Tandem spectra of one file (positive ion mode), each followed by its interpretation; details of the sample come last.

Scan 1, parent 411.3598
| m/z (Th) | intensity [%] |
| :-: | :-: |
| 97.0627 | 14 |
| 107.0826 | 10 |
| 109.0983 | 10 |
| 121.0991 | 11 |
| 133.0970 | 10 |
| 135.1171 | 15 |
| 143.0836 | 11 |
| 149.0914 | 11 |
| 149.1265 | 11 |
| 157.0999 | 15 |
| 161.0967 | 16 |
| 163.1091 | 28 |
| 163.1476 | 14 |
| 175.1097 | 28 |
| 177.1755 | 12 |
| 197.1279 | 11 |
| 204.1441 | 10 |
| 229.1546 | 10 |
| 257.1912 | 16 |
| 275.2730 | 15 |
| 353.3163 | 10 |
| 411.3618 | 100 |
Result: Ion formula probably C29H47O+. RT 9.7 min.

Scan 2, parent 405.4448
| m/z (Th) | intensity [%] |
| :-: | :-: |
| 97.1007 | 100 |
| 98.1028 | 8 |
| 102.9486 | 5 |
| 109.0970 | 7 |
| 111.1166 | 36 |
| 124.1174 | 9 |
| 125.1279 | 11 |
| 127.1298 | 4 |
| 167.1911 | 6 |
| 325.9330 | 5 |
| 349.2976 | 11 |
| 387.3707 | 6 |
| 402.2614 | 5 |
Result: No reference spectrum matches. Formula candidates: C29H57+ (score 0.20, explains 34%). By mass alone: 111.1166 C8H15+, 97.1007 C7H13+. RT 9.9 min.

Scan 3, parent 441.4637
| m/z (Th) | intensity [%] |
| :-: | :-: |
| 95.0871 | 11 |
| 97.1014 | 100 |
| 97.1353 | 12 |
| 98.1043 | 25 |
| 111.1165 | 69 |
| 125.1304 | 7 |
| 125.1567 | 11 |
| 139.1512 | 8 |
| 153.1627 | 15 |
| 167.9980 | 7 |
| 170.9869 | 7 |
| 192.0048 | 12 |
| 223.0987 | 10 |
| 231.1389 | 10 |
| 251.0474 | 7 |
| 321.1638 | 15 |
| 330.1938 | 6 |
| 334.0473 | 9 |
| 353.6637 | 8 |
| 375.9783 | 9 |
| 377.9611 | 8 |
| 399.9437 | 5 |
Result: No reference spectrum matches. Formula candidates: C29H61O2+ (score 0.31, explains 34%). By mass alone: 153.1627 C11H21+, 111.1165 C8H15+, 97.1014 C7H13+. RT 10.1 min.

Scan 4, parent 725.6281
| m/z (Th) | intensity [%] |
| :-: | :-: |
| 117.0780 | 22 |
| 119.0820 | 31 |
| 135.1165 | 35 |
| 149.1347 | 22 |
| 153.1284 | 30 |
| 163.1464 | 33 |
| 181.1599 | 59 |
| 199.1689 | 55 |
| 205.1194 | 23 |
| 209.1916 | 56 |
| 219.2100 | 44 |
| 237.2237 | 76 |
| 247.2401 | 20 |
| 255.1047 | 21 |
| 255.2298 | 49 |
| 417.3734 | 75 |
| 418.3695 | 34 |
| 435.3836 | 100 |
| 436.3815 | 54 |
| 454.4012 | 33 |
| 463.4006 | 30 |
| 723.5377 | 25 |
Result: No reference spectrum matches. Formula: undetermined. By mass alone: 153.1284 C10H17O+, 135.1165 C10H15+. RT 10.2 min.

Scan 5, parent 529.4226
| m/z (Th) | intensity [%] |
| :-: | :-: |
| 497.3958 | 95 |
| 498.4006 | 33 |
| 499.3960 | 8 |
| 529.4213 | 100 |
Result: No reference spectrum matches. Formula candidates: C29H57N2O6+ (score 0.09, explains 56%). Precursor loses CH4O to 497.3958. RT 10.2 min.

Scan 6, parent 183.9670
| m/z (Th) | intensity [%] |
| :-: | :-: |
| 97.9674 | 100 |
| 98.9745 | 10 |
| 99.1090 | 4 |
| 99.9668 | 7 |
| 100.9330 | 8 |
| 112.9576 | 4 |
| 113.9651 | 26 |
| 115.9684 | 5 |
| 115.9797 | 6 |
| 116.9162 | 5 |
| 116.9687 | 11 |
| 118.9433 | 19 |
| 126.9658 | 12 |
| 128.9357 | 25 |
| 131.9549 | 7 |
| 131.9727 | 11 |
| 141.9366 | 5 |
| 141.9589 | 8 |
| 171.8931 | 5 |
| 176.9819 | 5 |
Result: Reads as inorganic or metal-containing ion. RT 12.9 min.

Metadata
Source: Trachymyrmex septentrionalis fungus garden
Instrument: maXis
Preparation in this study: Fungus gardens extracted with dichloromethane:methanol 2:1; UltiMate 3000 UPLC, Kinetex C18 1.7 um 50x2.1 mm column, maXis Q-TOF, ESI positive.
Material: fungus garden
Extract: dichloromethane-methanol 2:1
Method: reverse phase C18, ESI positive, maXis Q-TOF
Latitude and longitude as deposited: 34.92 N, 79.35 W
Project: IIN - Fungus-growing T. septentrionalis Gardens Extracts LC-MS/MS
